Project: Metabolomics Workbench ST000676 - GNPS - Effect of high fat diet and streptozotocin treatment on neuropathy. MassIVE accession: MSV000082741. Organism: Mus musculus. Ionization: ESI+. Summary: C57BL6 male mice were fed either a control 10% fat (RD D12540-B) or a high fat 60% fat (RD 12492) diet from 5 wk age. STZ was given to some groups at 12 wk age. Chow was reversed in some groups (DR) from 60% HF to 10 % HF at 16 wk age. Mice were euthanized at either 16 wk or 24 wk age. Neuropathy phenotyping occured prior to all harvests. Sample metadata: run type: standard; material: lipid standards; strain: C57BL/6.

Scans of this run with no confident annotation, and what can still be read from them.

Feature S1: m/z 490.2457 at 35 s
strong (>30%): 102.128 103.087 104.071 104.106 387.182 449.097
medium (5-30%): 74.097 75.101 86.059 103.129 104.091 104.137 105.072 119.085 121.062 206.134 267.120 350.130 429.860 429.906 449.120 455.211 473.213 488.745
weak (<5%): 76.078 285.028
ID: Fragments with one fitting formula: 119.085 C9H11+, 104.106 C5H14NO+, 104.071 C4H10NO2+, 103.087 C4H11N2O+, 102.128 C6H16N+, 86.059 C4H8NO+, 74.097 C4H12N+. Often a marker: 104.106 (choline); isomers are possible.

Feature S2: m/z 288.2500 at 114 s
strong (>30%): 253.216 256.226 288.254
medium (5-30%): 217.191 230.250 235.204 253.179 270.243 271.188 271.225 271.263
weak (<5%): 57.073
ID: C16H34NO3+; most likely C16H33NO3 as [M+H]+. No structure assigned.
Peaks:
288.254 = C16H34NO3+ (precursor)
271.225 = C16H31O3+ (NH3 lost)
270.243 = C16H32NO2+ (H2O lost)
256.226 = C15H30NO2+ (CH4O lost)
253.216 = C16H29O2+ (H2O + NH3 lost)
235.204 = C16H27O+ (2 H2O + NH3 lost)

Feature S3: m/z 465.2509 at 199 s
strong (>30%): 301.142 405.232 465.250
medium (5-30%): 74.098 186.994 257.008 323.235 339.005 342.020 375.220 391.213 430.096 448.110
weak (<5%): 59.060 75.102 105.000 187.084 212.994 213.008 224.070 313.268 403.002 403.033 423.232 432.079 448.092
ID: Mass differences fit C2H4O2 to 405.232. Fragments with one fitting formula: 59.060 C2H7N2+.

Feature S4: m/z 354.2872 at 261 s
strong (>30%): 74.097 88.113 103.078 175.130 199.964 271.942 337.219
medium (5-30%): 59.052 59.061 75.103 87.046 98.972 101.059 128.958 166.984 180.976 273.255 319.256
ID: Fragments with one fitting formula: 88.113 C5H14N+, 74.097 C4H12N+, 59.061 C2H7N2+.

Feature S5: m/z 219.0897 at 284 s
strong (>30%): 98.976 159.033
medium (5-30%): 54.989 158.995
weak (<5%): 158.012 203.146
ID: Reads as metal adduct ion.

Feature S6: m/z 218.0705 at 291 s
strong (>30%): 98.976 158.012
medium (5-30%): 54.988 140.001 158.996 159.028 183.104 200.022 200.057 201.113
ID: Reads as calcium adduct ion (CaC7H16NO4+).

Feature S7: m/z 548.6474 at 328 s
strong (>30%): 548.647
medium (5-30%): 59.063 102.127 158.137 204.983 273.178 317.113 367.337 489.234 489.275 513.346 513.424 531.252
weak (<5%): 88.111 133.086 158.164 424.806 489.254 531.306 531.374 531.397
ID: Fragments with one fitting formula: 102.127 C6H16N+, 88.111 C5H14N+.

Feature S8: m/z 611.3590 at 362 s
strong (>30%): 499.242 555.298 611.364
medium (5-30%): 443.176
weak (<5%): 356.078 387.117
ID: Tentative composition C40H52O3P+.
Peaks:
611.364 = C40H52O3P+ (precursor)
555.298 = C36H44O3P+ (C4H8 lost)
499.242 = C32H36O3P+
443.176 = C28H28O3P+
Possible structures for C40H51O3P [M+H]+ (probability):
CC(C)(C)c1ccc(OP(Oc2ccc(-c3ccccc3)cc2)Oc2ccc(C(C)(C)C)cc2C(C)(C)C)c(C(C)(C)C)c1 (in silico): 0.10
other: 0.90

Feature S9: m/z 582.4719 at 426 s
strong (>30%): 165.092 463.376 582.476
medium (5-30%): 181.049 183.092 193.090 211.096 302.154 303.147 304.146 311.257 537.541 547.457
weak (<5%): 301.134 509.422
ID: Ranked ion formulas (unconfirmed): C34H64NO6+ 0.66. If C34H64NO6+: main product ions: 509.422 C31H57O5+, 463.376 C29H51O4+, 311.257 C19H35O3+, 211.096 C11H15O4+, 181.049 C9H9O4+, 165.092 C10H13O2+.

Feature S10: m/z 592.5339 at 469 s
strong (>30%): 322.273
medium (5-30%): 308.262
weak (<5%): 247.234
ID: Ranked ion formulas (unconfirmed): C37H70NO4+ 0.12.

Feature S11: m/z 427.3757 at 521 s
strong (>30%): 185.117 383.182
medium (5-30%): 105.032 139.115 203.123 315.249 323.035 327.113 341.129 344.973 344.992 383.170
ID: Ion formula C26H51O4+; adduct and structure open. This scan alone may not settle the call.

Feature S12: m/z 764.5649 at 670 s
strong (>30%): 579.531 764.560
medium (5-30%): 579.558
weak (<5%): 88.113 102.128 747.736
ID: Fragments with one fitting formula: 102.128 C6H16N+, 88.113 C5H14N+.
